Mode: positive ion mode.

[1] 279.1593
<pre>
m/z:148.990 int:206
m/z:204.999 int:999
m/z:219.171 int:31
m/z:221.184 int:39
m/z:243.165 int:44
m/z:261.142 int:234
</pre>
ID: Ion formula C16H23O4+; adduct and structure open. A better scan would help confirm this. Much of the strong signal is not assigned to this ion. Eluted at 5.0 min.

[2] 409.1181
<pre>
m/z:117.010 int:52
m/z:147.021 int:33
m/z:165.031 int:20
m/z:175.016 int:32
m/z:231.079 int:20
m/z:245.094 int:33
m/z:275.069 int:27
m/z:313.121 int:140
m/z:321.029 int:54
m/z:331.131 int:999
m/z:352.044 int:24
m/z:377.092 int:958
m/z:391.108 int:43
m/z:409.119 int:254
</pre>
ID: Likely metal adduct ion. Eluted at 4.3 min.

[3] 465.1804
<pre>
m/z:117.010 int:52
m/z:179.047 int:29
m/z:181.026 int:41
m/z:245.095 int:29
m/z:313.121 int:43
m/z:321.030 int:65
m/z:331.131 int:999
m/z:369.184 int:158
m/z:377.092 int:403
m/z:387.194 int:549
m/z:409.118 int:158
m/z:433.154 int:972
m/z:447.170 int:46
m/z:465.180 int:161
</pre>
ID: Precursor loses CH4O to 433.154, C4H8 to 409.118. Ranked ion formulas (unconfirmed): C20H35O8P2+ (score 0.65, explains 98%). If right, neutral C20H34O8P2, [M+H]+. Under C20H35O8P2+: fragments: 447.170 C20H33O7P2+, 433.154 C19H31O7P2+, 409.118 C16H27O8P2+, 377.092 C15H23O7P2+, 369.184 C19H30O5P+, 321.030 C11H15O7P2+, 313.121 C15H22O5P+, 181.026 C5H10O5P+. Eluted at 4.6 min.

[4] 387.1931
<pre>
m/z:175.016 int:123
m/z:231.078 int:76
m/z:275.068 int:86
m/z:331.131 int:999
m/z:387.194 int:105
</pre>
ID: Precursor loses C4H8 to 331.131. Ranked ion formulas (unconfirmed): C19H32O6P+ (score 0.56, explains 100%). Under C19H32O6P+: main product ions: 331.131 C15H24O6P+, 275.068 C11H16O6P+, 231.078 C10H16O4P+, 175.016 C6H8O4P+. Eluted at 4.7 min.

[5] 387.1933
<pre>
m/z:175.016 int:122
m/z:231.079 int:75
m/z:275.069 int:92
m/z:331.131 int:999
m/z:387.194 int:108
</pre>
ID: Precursor loses C4H8 to 331.131. Ranked ion formulas (unconfirmed): C19H32O6P+ (score 0.58, explains 100%); C24H28NaO3+ (score 0.09, explains 100%). Under C19H32O6P+: main product ions: 331.131 C15H24O6P+, 275.069 C11H16O6P+, 231.079 C10H16O4P+, 175.016 C6H8O4P+. Eluted at 4.5 min.

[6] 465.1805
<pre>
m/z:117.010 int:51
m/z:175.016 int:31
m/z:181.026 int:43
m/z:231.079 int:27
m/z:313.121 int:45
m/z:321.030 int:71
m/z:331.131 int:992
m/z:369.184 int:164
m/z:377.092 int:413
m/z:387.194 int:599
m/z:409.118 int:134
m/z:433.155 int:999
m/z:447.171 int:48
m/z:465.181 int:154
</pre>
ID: Precursor loses CH4O to 433.155, C4H8 to 409.118. Ranked ion formulas (unconfirmed): C20H35O8P2+ (score 0.66, explains 100%). If right, neutral C20H34O8P2, [M+H]+. Under C20H35O8P2+: main product ions: 447.171 C20H33O7P2+, 433.155 C19H31O7P2+, 409.118 C16H27O8P2+, 377.092 C15H23O7P2+, 369.184 C19H30O5P+, 321.030 C11H15O7P2+, 313.121 C15H22O5P+, 181.026 C5H10O5P+. Eluted at 4.4 min.

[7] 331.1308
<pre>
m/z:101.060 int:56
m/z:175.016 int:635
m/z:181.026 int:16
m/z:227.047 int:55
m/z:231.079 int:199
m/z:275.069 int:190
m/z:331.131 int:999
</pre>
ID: Ion formula probably C15H24O6P+. Eluted at 4.5 min.
Peak formulas, by exact mass: 101.060: C5H9O2+; 175.016: C6H8O4P+; 227.047: C10H12O4P+; 231.079: C10H16O4P+; 275.069: C11H16O6P+; 331.131: C15H24O6P+ (precursor)
Candidates for C15H23O6P [M+H]+, with the chance of each: CCCCOP(=O)(OCC1(CO)COC1)Oc1ccccc1 (in silico) (0.15); something else (0.85)

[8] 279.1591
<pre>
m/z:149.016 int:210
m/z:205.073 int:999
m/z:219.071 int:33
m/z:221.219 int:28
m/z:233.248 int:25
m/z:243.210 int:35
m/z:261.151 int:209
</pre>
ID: Ion formula C16H23O4+; adduct and structure open. A better scan would help confirm this. Much of the strong signal is not assigned to this ion. Eluted at 5.1 min.

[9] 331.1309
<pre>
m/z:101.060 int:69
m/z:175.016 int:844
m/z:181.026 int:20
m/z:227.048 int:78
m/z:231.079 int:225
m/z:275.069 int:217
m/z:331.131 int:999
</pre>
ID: Ion formula probably C15H24O6P+. Eluted at 4.3 min.
Peak formulas, by exact mass: 101.060: C5H9O2+; 175.016: C6H8O4P+; 227.048: C10H12O4P+; 231.079: C10H16O4P+; 275.069: C11H16O6P+; 331.131: C15H24O6P+ (precursor)
Candidates for C15H23O6P [M+H]+, with the chance of each: CCCCOP(=O)(OCC1(CO)COC1)Oc1ccccc1 (in silico) (0.15); something else (0.85)

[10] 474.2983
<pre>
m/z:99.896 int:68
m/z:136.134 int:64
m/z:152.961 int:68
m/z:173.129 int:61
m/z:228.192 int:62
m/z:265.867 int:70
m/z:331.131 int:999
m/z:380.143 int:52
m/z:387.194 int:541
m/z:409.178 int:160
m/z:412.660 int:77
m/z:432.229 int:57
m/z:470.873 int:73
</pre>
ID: Ranked ion formulas (unconfirmed): C24H45NO6P+ (score 0.24, explains 43%). Eluted at 4.5 min.

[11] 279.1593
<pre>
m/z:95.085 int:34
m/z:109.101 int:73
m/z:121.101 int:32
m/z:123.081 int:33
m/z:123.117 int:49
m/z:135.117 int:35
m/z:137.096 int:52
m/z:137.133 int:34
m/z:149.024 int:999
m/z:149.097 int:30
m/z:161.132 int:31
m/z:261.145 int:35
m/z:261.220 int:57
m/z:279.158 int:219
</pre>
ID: Ion C16H23O4+, likely [M+H]+ of C16H22O4; structure open. Likely class: Benzene and substituted derivatives. Eluted at 5.0 min.
Peak formulas, by exact mass: 109.101: C8H13+; 123.117: C9H15+; 137.096: C9H13O+; 149.024: C8H5O3+; 279.158: C16H23O4+ (precursor)
Candidates for C16H22O4 [M+H]+, with the chance of each: Dibutyl phthalate, CCCCOC(=O)c1ccccc1C(=O)OCCCC (0.30); Diisobutyl phthalate, CC(C)COC(=O)c1ccccc1C(=O)OCC(C)C (0.07); MEHP, CCCCC(CC)COC(=O)c1ccccc1C(=O)O (0.05); something else (0.58)

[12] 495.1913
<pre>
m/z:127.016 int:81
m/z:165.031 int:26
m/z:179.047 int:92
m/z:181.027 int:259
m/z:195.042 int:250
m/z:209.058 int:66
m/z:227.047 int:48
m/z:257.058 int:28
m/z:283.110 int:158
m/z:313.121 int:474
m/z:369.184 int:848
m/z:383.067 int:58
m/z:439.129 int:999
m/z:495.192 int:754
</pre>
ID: Precursor loses C4H8 to 439.129. Ranked ion formulas (unconfirmed): C21H37O9P2+ (score 0.82, explains 100%). If right, neutral C21H36O9P2, [M+H]+. Under C21H37O9P2+: main product ions: 439.129 C17H29O9P2+, 383.067 C13H21O9P2+, 369.184 C19H30O5P+, 313.121 C15H22O5P+, 283.110 C14H20O4P+, 227.047 C10H12O4P+, 209.058 C7H14O5P+, 195.042 C6H12O5P+, 181.027 C5H10O5P+, 179.047 C6H12O4P+, 127.016 C2H8O4P+. Eluted at 4.5 min.

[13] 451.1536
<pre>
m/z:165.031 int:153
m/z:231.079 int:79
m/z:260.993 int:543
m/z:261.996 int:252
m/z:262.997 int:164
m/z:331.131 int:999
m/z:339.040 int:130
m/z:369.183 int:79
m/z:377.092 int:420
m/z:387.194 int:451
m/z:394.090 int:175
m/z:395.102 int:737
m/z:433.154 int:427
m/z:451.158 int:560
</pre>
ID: Ranked ion formulas (unconfirmed): C23H24N4O4P+ (score 0.11, explains 67%). Eluted at 5.1 min.

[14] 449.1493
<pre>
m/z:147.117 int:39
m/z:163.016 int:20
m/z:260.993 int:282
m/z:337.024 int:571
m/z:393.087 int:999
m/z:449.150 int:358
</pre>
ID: Precursor loses C4H8 to 393.087. Ranked ion formulas (unconfirmed): C19H31O8P2+ (score 0.43, explains 100%); C24H27NaO5P+ (score 0.11, explains 100%). Eluted at 5.0 min.

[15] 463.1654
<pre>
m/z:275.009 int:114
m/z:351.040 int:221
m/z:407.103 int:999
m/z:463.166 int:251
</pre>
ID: Precursor loses C4H8 to 407.103. Ranked ion formulas (unconfirmed): C29H23N2O4+ (score 0.58, explains 95%). If right, neutral C29H22N2O4, [M+H]+. Eluted at 4.3 min.

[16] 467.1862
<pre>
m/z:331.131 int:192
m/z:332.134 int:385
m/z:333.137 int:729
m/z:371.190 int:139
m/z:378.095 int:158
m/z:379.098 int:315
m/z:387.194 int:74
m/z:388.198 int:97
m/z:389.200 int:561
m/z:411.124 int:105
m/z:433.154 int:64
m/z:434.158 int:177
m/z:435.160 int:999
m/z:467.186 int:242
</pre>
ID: Precursor loses CH4O to 435.160, C4H8 to 411.124. Eluted at 4.4 min.

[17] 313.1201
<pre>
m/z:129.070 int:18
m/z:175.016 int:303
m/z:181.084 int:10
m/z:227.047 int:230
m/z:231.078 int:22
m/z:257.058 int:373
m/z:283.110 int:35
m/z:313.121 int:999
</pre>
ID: Precursor loses C4H8 to 257.058. Ranked ion formulas (unconfirmed): C15H22O5P+ (score 0.77, explains 96%); C20H18NaO2+ (score 0.17, explains 96%). If right, neutral C15H21O5P, [M+H]+. Under C15H22O5P+: peaks explained: 283.110 C14H20O4P+, 257.058 C11H14O5P+, 231.078 C10H16O4P+, 227.047 C10H12O4P+, 175.016 C6H8O4P+, 129.070 C10H9+. Eluted at 4.8 min.

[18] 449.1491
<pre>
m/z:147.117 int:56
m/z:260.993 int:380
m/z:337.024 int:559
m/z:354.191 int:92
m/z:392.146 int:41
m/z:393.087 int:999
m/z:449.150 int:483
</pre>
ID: Precursor loses C4H8 to 393.087. By mass alone: 147.117 C11H15+. Eluted at 4.7 min.

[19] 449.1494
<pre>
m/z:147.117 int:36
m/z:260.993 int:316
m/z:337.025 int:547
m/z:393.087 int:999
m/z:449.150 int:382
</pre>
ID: Precursor loses C4H8 to 393.087. Ranked ion formulas (unconfirmed): C19H31O8P2+ (score 0.41, explains 100%); C24H27NaO5P+ (score 0.10, explains 100%). Eluted at 5.1 min.

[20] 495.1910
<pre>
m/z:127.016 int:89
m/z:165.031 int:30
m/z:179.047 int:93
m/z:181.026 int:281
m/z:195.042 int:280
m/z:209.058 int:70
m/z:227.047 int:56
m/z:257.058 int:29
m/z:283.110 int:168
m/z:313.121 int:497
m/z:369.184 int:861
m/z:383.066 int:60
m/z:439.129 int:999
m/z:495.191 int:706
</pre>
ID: Precursor loses C4H8 to 439.129. Ranked ion formulas (unconfirmed): C21H37O9P2+ (score 0.83, explains 100%). If right, neutral C21H36O9P2, [M+H]+. Under C21H37O9P2+: fragment formulas: 439.129 C17H29O9P2+, 383.066 C13H21O9P2+, 369.184 C19H30O5P+, 313.121 C15H22O5P+, 283.110 C14H20O4P+, 227.047 C10H12O4P+, 209.058 C7H14O5P+, 195.042 C6H12O5P+, 181.026 C5H10O5P+, 179.047 C6H12O4P+, 127.016 C2H8O4P+. Eluted at 4.4 min.

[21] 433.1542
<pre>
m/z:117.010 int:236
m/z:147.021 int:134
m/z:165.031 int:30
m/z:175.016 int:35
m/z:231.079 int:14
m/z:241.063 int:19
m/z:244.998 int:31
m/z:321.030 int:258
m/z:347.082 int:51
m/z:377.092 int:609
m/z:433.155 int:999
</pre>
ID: Ion formula probably C19H31O7P2+. Eluted at 4.4 min.
Peak formulas, by exact mass: 147.021: C5H8O3P+; 165.031: C5H10O4P+; 175.016: C6H8O4P+; 244.998: C5H11O7P2+; 321.030: C11H15O7P2+; 347.082: C14H21O6P2+; 377.092: C15H23O7P2+; 433.155: C19H31O7P2+ (precursor)
Candidates for C19H30O7P2 [M+H]+, with the chance of each: CC(C)(C)c1ccc(OP2(=O)OCC3(COP(=O)(O)C3)CO2)c(C(C)(C)C)c1 (in silico) (0.16); something else (0.84)

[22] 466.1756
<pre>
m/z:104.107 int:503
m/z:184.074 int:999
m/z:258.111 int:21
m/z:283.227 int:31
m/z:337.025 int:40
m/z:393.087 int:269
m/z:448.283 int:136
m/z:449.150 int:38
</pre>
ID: By mass alone: 104.107 C5H14NO+. Ranked ion formulas (unconfirmed): C19H34NO8P2+ (score 0.13, explains 89%). Eluted at 5.1 min.

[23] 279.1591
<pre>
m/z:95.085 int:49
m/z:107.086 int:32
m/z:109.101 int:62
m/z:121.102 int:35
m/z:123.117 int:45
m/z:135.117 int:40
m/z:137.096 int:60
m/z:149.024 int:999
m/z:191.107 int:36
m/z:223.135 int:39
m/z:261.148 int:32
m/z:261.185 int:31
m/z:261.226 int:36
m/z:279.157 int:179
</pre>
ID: Ion C16H23O4+, likely [M+H]+ of C16H22O4; structure open. Likely class: Benzene and substituted derivatives. Eluted at 5.1 min.
Peak formulas, by exact mass: 95.085: C7H11+; 109.101: C8H13+; 123.117: C9H15+; 135.117: C10H15+; 137.096: C9H13O+; 149.024: C8H5O3+; 279.157: C16H23O4+ (precursor)
Candidates for C16H22O4 [M+H]+, with the chance of each: Dibutyl phthalate, CCCCOC(=O)c1ccccc1C(=O)OCCCC (0.30); Diisobutyl phthalate, CC(C)COC(=O)c1ccccc1C(=O)OCC(C)C (0.07); MEHP, CCCCC(CC)COC(=O)c1ccccc1C(=O)O (0.05); something else (0.58)

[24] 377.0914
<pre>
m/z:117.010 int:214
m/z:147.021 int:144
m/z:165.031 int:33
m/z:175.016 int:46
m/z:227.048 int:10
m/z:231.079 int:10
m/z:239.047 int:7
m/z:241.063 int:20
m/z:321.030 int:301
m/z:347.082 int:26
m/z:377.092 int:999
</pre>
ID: Likely calcium adduct ion: CaC17H21O7+. Eluted at 4.3 min.

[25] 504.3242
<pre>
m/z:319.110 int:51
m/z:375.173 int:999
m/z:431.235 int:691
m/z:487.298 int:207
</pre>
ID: Ion formula probably C29H47NO4P+. Eluted at 5.1 min.
Peak formulas, by exact mass: 319.110: C17H20O4P+; 375.173: C21H28O4P+; 431.235: C25H36O4P+; 487.298: C29H44O4P+
Candidates for C29H43O4P [M+NH4]+, with the chance of each: CC(C)(C)c1cc2c(c(C(C)(C)C)c1)OP(=O)(O)Oc1c(cc(C(C)(C)C)cc1C(C)(C)C)C2 (0.47); something else (0.53)

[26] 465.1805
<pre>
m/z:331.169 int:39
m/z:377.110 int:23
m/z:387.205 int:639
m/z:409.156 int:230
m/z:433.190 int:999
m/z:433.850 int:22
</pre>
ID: No confident match or formula. Eluted at 4.4 min.

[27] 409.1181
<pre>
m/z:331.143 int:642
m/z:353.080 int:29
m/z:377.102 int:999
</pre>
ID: Likely metal adduct ion. A better scan would help confirm this. Eluted at 4.3 min.

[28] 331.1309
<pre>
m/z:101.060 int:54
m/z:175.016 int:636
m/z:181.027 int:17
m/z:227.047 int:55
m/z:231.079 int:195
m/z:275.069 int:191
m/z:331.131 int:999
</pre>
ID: Ion formula probably C15H24O6P+. Eluted at 4.6 min.
Peak formulas, by exact mass: 101.060: C5H9O2+; 175.016: C6H8O4P+; 227.047: C10H12O4P+; 231.079: C10H16O4P+; 275.069: C11H16O6P+; 331.131: C15H24O6P+ (precursor)
Candidates for C15H23O6P [M+H]+, with the chance of each: CCCCOP(=O)(OCC1(CO)COC1)Oc1ccccc1 (in silico) (0.15); something else (0.85)

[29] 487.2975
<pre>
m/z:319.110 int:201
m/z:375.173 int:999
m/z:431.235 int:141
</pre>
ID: [M+H]+ of C29H43O4P; best candidate, uncertain: CC(C)(C)c1cc2c(c(C(C)(C)C)c1)OP(=O)(O)Oc1c(cc(C(C)(C)C)cc1C(C)(C)C)C2. Eluted at 5.1 min.
Peak formulas, by exact mass: 319.110: C17H20O4P+; 375.173: C21H28O4P+; 431.235: C25H36O4P+
Candidates for C29H43O4P [M+H]+, with the chance of each: CC(C)(C)c1cc2c(c(C(C)(C)C)c1)OP(=O)(O)Oc1c(cc(C(C)(C)C)cc1C(C)(C)C)C2 (0.54); CC(C)(C)c1ccc2c(C(C)(C)C)c1Cc1c(C(C)(C)C)ccc(c1C(C)(C)C)OP(=O)(O)O2 (0.04); COP1(=O)Oc2c(cc(C(C)(C)C)cc2C(C)(C)C)-c2cc(C(C)(C)C)cc(C(C)(C)C)c2O1 (0.04); CC(C)(C)c1cc2c(c(C(C)(C)C)c1)Cc1c(cc(C(C)(C)C)cc1C(C)(C)C)OP(=O)(O)O2 (0.04); something else (0.34)

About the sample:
Organism or sample type: Homo sapiens
Instrument: LTQ Velos ETD
Preparation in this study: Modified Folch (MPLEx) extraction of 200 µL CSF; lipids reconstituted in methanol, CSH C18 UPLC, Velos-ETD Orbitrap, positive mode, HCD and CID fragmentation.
Sample: material: cerebrospinal fluid; clinical group: reference population (no known metabolic disease); method: lipidomics LC-MS/MS positive mode
Data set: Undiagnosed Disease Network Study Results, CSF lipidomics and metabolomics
